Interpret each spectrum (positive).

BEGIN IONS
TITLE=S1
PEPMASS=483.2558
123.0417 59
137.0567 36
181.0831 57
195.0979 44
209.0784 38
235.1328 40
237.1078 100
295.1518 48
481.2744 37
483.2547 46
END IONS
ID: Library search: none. Formula: undetermined. RT 720 s.

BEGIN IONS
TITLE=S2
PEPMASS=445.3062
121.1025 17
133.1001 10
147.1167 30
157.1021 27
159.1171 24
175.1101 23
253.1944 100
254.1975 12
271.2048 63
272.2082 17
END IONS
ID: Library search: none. Formula: undetermined. Small ions: 159.1171 C12H15+, 147.1167 C11H15+. RT 382 s.

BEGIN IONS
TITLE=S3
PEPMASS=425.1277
124.0876 71 C6H10N3+
186.0339 53
193.0877 47
194.0965 100
204.0439 77
208.0766 36
238.0857 40
254.0812 31 C15H12NO3+
270.0775 66 C10H14N4O3S+•
425.1261 48 C21H21N4O4S+ precursor
END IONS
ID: Best ion formula, uncertain: C21H21N4O4S+. RT 279 s.

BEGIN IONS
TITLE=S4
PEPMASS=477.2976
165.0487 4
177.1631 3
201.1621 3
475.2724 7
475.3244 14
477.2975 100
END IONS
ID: Best ion formula, uncertain: C29H42NaO4+. This ion alone may not settle the call. RT 379 s.

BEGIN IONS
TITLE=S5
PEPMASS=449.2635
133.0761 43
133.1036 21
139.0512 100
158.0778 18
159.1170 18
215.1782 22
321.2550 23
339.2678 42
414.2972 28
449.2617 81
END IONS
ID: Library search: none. Formula: undetermined. Small ions: 159.1170 C12H15+, 133.0761 C8H9N2+. RT 303 s.

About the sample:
Organism or sample type: Rhinoceros unicornis
Instrument: maXis
Preparation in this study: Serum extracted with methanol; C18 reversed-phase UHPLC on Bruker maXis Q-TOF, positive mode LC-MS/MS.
This injection: treatment: digested; material: serum; extract: methanol
Title: SD Zoo - Rhino serum - 2020
Tags: Rhino, serum metabolome
Repository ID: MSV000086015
